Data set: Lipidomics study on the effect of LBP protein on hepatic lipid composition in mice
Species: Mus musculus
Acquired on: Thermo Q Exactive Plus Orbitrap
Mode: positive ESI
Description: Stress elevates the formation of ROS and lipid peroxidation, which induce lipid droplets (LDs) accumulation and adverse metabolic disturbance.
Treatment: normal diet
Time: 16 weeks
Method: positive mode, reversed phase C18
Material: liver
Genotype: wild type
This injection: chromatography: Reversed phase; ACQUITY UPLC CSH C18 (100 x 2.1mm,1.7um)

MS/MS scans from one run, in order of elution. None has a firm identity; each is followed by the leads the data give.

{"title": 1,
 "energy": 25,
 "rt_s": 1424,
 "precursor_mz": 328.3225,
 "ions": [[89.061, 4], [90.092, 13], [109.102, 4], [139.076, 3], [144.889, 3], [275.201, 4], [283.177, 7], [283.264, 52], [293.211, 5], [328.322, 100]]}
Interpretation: Ion formula C20H42NO2+; adduct and structure open.

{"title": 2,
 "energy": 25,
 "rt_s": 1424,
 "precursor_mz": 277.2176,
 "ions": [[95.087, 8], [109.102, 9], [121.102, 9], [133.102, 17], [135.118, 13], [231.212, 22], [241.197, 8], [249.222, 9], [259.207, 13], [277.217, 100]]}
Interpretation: Ion formula C18H29O2+; adduct and structure open. (p = 1.00).
Assigned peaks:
  277.217 C18H29O2+ precursor
  259.207 C18H27O+
  241.197 C18H25+
  135.118 C10H15+
  133.102 C10H13+
  121.102 C9H13+
  109.102 C8H13+
  95.087 C7H11+

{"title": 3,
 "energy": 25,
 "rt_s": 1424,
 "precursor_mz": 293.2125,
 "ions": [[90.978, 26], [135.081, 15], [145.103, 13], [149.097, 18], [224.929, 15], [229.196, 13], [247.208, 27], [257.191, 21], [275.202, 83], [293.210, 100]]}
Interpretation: Precursor loses CH2O2 to 247.208, CH2O2 + H2O to 229.196. Small ions: 145.103 C11H13+.

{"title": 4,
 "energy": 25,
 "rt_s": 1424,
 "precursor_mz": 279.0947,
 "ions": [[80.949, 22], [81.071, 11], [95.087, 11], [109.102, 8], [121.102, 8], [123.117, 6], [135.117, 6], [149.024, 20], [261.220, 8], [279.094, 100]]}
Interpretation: Tentative composition C18H16OP+. The call may need more than this one scan. The spectrum may be mixed.

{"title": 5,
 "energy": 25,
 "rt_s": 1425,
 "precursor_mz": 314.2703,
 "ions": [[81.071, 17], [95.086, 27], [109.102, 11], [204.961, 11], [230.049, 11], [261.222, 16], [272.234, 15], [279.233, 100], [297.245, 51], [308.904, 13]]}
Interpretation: Ion formula C18H36NO3+; adduct and structure open.

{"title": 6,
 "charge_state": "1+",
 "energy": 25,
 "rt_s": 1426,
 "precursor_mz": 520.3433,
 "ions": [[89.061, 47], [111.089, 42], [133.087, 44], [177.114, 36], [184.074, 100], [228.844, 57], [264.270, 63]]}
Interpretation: Tentatively the lipid LPC 18:2 (C26H50NO7P, [M+H]+). This scan alone may not settle the call. (p = 0.67).
Assigned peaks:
  264.270 C18H34N+
  184.074 C5H15NO4P+

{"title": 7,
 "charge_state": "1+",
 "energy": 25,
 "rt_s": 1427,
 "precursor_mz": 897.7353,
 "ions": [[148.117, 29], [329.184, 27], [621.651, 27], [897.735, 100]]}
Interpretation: Ion formula C55H102KO6+; adduct and structure open. Another ion of the same compound would help confirm this.

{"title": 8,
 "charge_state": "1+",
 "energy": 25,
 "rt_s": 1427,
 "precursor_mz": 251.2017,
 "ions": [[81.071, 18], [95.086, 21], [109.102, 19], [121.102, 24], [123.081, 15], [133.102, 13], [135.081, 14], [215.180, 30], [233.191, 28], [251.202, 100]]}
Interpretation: Ion formula C16H27O2+; adduct and structure open. (p = 1.00).
Assigned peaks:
  251.202 C16H27O2+ precursor
  135.081 C9H11O+
  133.102 C10H13+
  123.081 C8H11O+
  121.102 C9H13+
  109.102 C8H13+
  95.086 C7H11+
  81.071 C6H9+

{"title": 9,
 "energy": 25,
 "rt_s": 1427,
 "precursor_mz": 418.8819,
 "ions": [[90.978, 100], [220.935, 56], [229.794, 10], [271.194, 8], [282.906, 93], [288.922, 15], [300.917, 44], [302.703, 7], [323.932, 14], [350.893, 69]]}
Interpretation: Reads as inorganic or metal-containing ion. (p = 0.80)

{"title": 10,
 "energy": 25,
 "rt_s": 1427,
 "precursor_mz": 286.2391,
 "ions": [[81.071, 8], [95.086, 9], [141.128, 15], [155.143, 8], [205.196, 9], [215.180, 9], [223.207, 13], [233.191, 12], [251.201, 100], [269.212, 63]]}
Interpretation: Likely formula C16H28O3 ([M+NH4]+, ion C16H32NO3+).

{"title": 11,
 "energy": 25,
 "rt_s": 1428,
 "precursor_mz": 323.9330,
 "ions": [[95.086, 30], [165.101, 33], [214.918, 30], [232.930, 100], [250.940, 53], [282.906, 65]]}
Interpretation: Reads as inorganic or metal-containing ion. (p = 0.80)

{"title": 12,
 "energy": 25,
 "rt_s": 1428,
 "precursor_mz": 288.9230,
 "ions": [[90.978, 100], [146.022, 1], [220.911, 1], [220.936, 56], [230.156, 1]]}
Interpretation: Reads as inorganic or metal-containing ion. (p = 0.65)

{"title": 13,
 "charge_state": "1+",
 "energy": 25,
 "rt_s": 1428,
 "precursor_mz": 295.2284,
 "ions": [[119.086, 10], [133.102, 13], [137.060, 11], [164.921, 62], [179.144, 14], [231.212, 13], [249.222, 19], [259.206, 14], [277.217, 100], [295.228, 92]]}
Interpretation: Ion formula C18H31O3+; adduct and structure open.

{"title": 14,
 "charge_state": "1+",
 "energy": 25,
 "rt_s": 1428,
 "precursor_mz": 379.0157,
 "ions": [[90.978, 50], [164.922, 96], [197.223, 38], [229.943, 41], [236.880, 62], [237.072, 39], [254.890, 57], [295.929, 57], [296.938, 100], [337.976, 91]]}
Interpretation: Reads as inorganic or metal-containing ion. (p = 0.65)

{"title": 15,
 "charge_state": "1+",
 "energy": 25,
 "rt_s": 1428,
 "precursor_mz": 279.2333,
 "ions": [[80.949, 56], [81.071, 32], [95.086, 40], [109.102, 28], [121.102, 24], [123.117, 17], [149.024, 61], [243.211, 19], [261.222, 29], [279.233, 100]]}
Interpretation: Ion formula C18H31O2+; adduct and structure open. Class: Fatty Acyls. (p = 1.00) The spectrum may be mixed.
Assigned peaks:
  279.233 C18H31O2+ precursor
  123.117 C9H15+
  121.102 C9H13+
  109.102 C8H13+
  95.086 C7H11+
  81.071 C6H9+

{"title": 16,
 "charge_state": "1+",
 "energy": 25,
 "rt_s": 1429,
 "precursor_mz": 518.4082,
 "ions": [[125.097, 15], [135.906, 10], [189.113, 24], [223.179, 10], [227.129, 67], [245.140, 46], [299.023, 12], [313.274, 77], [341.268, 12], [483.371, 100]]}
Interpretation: Tentative composition C28H56NO7+.
Assigned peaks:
  483.371 C28H51O6+
  245.140 C12H21O5+
  227.129 C12H19O4+
  125.097 C8H13O+

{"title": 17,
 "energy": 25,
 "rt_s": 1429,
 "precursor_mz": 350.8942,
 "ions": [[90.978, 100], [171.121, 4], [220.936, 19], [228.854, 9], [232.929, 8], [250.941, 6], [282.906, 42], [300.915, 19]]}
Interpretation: Reads as inorganic or metal-containing ion. (p = 0.80)

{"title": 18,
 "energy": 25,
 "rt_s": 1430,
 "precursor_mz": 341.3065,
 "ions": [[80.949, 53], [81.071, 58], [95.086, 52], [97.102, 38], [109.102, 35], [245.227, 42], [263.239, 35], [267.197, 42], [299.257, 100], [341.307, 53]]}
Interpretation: Ion formula C21H41O3+; adduct and structure open. (p = 0.92) The spectrum may be mixed.
Assigned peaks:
  341.307 C21H41O3+ precursor
  263.239 C18H31O+
  109.102 C8H13+
  97.102 C7H13+
  95.086 C7H11+
  81.071 C6H9+

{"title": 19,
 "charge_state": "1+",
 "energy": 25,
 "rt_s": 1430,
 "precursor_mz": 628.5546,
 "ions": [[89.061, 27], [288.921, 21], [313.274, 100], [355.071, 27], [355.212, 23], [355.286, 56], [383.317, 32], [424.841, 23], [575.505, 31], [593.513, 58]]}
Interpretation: Ion formula C37H74NO6+; adduct and structure open. This scan alone may not settle the call.

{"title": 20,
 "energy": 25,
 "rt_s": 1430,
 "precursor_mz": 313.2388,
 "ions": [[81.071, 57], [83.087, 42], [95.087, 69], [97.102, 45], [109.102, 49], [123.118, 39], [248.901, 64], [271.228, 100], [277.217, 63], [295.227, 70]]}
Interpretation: Ion formula C18H33O4+; adduct and structure open. (p = 0.99) The spectrum may be mixed.
Assigned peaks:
  123.118 C9H15+
  109.102 C8H13+
  97.102 C7H13+
  95.087 C7H11+
  83.087 C6H11+
  81.071 C6H9+

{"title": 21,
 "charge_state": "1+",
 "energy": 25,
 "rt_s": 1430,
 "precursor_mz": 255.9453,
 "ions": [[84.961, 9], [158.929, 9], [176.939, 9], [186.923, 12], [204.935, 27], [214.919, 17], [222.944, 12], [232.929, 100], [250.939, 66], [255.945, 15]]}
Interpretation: Reads as inorganic or metal-containing ion. (p = 0.80) The spectrum may be mixed.

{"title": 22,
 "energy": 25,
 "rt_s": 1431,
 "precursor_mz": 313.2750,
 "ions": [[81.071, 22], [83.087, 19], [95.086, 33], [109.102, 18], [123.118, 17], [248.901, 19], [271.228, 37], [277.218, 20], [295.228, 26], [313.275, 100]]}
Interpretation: Ion formula C19H37O3+; adduct and structure open. Possibly formed in the source. (p = 0.99) The spectrum may be mixed.
Assigned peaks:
  313.275 C19H37O3+ precursor
  123.118 C9H15+
  109.102 C8H13+
  95.086 C7H11+
  83.087 C6H11+
  81.071 C6H9+

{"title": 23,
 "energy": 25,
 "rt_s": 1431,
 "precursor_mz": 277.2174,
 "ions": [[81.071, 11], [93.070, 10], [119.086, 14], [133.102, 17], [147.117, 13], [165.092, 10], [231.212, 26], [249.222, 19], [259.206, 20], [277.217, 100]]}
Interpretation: Precursor loses CO to 249.222, CH2O2 to 231.212. Small ions: 133.102 C10H13+, 119.086 C9H11+, 93.070 C7H9+, 81.071 C6H9+.

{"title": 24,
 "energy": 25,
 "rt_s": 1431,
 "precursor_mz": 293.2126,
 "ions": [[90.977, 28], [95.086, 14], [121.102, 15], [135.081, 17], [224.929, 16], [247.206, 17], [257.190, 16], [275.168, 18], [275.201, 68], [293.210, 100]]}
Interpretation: Small ions: 135.081 C9H11O+, 95.086 C7H11+.

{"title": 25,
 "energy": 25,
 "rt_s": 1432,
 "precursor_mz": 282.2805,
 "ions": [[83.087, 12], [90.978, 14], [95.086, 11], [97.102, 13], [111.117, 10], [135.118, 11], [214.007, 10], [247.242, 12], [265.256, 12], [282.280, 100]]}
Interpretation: Ion formula C18H36NO+; adduct and structure open. Class: Fatty Acyls. (p = 1.00).
Assigned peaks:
  282.280 C18H36NO+ precursor
  265.256 C18H33O+
  135.118 C10H15+
  111.117 C8H15+
  97.102 C7H13+
  95.086 C7H11+
  83.087 C6H11+

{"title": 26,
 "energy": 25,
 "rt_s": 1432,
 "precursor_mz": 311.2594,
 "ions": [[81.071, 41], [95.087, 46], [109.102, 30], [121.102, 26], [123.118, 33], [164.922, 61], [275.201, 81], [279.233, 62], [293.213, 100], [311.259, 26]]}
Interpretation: Ion formula C19H35O3+; adduct and structure open. This scan alone may not settle the call. (p = 0.98) The spectrum may be mixed.
Assigned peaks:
  311.259 C19H35O3+ precursor
  123.118 C9H15+
  121.102 C9H13+
  109.102 C8H13+
  95.087 C7H11+
  81.071 C6H9+

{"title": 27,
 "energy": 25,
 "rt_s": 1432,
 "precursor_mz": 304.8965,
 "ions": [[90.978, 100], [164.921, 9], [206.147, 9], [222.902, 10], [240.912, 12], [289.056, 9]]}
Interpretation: Reads as inorganic or metal-containing ion. (p = 0.80)

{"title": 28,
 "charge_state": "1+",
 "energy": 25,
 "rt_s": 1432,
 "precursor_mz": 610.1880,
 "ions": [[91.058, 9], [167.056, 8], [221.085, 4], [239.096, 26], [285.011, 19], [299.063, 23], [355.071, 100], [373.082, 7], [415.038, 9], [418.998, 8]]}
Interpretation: Reads as siloxane background ion. (p = 0.95)

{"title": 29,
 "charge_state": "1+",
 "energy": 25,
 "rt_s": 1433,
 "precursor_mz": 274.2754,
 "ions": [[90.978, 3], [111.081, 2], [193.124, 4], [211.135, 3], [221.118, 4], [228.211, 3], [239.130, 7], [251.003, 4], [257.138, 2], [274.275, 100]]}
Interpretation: Tentative composition C16H36NO2+. The spectrum may be mixed.

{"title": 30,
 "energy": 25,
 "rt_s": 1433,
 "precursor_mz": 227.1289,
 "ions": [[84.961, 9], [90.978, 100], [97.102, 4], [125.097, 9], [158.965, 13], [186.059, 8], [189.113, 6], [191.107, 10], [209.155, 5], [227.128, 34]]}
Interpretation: Tentative composition C12H19O4+. Some main peaks are unassigned, so the spectrum may be mixed. The spectrum may be mixed.

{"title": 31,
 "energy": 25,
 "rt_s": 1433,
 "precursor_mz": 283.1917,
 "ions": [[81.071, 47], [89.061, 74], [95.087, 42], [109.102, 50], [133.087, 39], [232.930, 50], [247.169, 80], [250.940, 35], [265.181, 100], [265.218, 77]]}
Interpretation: Likely formula C16H26O4 ([M+H]+, ion C16H27O4+). (p = 0.76) The spectrum may be mixed.
Assigned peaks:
  265.181 C16H25O3+
  109.102 C8H13+
  95.087 C7H11+
  81.071 C6H9+

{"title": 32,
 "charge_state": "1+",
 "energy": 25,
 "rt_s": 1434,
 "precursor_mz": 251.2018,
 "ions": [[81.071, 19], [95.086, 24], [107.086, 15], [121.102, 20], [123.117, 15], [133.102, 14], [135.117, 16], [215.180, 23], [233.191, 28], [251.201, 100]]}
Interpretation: Ion formula C16H27O2+; adduct and structure open. (p = 1.00).
Assigned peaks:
  251.201 C16H27O2+ precursor
  135.117 C10H15+
  133.102 C10H13+
  123.117 C9H15+
  121.102 C9H13+
  107.086 C8H11+
  95.086 C7H11+
  81.071 C6H9+

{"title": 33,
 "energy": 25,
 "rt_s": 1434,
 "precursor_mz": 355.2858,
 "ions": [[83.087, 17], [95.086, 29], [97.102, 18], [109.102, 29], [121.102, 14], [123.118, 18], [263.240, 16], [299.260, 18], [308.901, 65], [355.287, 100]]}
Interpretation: Ion formula C21H39O4+; adduct and structure open. (p = 0.99).
Assigned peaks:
  355.287 C21H39O4+ precursor
  299.260 C18H35O3+
  263.240 C18H31O+
  123.118 C9H15+
  121.102 C9H13+
  109.102 C8H13+
  97.102 C7H13+
  95.086 C7H11+
  83.087 C6H11+

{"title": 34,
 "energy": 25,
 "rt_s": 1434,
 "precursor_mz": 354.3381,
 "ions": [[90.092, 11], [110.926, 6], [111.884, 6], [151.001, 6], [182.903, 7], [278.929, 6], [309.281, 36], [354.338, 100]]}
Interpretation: Likely formula C22H43NO2 ([M+H]+, ion C22H44NO2+). Class: Fatty Acyls. This scan alone may not settle the call. (p = 0.91).
Assigned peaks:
  354.338 C22H44NO2+ precursor
  309.281 C20H37O2+
  90.092 C4H12NO+
Candidates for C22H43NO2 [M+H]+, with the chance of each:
  2-(dimethylamino)ethyl (Z)-octadec-9-enoate, CCCCCCCCC=CCCCCCCCC(=O)OCCN(C)C, p=32%
  1-(dimethylamino)ethyl (Z)-octadec-9-enoate, CCCCCCCCC=CCCCCCCCC(=O)OC(C)N(C)C, p=24%
  other, p=44%
